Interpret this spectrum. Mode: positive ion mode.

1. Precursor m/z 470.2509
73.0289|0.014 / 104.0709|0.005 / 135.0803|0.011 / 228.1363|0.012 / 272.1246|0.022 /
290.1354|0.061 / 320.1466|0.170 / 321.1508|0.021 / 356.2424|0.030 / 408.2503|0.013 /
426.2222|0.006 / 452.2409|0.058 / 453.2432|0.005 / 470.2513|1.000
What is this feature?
Tentatively the lipid LPS 14:0 (C20H40NO9P, [M+H]+). A better scan would help confirm this. It comes off at 3.8 min.
Peaks:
- 73.0289: C3H5O2+
- 135.0803: C9H11O+
- 228.1363: C8H23NO4P+
- 272.1246: C9H23NO6P+ loss of C11H18O3
- 290.1354: C9H25NO7P+ loss of C11H16O2
- 320.1466: C10H27NO8P+ loss of C10H14O
- 356.2424: C19H34NO5+ loss of CH7O4P
- 408.2503: C19H39NO6P+ loss of CH2O3
- 452.2409: C20H39NO8P+ loss of H2O
- 470.2513: C20H41NO9P+ precursor

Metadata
Source given for the study: environmental samples
Acquired on: Q Exactive
Preparation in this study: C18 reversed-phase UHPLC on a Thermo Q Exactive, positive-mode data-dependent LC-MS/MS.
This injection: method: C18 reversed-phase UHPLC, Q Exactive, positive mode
Dataset: EMP 500 Metabolomics
